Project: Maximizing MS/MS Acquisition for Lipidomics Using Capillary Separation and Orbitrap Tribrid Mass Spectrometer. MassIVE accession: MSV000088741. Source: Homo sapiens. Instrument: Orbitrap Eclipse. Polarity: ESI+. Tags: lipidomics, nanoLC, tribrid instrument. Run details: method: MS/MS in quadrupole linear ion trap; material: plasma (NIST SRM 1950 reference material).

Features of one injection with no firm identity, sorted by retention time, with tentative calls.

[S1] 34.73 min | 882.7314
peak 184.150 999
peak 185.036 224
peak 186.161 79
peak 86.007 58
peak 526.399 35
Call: Best ion formula, uncertain: C52H101NO7P+. A better scan would help confirm this. Much of the strong signal is not assigned to this ion.

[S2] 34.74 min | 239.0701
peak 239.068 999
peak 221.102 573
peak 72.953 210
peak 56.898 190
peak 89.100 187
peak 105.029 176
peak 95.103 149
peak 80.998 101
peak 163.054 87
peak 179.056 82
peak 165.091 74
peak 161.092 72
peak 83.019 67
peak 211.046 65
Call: Unassigned.

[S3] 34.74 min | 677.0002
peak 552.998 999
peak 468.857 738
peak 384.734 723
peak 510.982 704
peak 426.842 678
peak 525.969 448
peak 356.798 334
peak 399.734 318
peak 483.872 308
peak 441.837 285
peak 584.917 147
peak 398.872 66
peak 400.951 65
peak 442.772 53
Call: Likely inorganic or metal-containing ion.

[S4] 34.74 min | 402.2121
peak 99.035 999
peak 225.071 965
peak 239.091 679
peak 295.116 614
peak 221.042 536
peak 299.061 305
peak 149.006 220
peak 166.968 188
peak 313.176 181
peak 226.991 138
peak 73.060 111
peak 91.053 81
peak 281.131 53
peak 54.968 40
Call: Likely siloxane background ion. A better scan would help confirm this.

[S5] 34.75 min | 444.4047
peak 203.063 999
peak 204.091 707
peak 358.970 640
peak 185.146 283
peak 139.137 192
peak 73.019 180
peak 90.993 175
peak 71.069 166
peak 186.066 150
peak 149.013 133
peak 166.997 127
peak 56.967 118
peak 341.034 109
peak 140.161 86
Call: Best ion formula, uncertain: C26H54NO4+. Much of the strong signal is not assigned to this ion.

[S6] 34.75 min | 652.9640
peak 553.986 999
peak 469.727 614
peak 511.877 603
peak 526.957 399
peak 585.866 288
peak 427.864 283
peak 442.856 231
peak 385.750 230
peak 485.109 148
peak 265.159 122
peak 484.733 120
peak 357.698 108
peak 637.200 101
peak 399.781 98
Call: Likely inorganic or metal-containing ion.

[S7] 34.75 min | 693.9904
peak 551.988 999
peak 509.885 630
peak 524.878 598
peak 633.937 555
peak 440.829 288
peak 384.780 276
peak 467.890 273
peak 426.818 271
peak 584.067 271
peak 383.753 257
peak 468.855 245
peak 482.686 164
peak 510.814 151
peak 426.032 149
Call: Likely inorganic or metal-containing ion.

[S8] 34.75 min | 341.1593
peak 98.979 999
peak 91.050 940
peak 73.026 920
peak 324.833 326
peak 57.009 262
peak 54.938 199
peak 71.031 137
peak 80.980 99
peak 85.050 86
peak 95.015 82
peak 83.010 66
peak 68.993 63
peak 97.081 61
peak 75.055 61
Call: Unassigned.

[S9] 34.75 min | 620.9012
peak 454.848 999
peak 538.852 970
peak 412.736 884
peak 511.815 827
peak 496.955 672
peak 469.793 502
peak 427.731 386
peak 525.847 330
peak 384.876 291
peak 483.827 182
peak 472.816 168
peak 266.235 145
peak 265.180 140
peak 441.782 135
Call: Likely inorganic or metal-containing ion.

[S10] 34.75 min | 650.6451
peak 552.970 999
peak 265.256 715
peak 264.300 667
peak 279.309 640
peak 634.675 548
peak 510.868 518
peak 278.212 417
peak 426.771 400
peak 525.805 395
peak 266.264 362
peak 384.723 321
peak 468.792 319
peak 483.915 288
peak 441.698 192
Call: Best ion formula, uncertain: C42H84NO3+. Much of the strong signal is not assigned to this ion.

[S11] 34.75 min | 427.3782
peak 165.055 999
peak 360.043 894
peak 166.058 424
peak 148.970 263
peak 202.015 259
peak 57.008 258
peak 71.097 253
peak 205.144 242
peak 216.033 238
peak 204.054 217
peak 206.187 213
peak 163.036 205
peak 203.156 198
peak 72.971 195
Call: Best ion formula, uncertain: C26H51O4+. Much of the strong signal is not assigned to this ion.

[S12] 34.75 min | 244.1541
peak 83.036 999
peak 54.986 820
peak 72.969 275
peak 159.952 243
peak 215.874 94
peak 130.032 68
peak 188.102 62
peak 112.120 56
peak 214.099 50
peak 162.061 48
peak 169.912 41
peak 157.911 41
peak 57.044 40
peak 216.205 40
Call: Best ion formula, uncertain: C12H22NO4+. Much of the strong signal is not assigned to this ion.

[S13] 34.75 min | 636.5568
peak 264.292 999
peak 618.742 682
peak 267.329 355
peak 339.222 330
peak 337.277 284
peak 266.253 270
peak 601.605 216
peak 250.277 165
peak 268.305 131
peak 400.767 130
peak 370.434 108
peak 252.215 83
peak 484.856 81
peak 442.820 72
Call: Best ion formula, uncertain: C39H74NO5+. Much of the strong signal is not assigned to this ion.

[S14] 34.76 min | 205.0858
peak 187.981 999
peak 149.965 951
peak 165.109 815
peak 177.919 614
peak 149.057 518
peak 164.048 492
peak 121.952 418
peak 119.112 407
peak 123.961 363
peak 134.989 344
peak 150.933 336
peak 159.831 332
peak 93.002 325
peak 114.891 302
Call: Best ion formula, uncertain: C12H13O3+. Much of the strong signal is not assigned to this ion.

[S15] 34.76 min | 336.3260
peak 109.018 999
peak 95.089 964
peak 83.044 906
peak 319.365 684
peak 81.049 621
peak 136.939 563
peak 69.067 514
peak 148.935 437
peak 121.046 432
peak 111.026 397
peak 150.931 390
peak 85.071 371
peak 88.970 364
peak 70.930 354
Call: No confident match or formula.
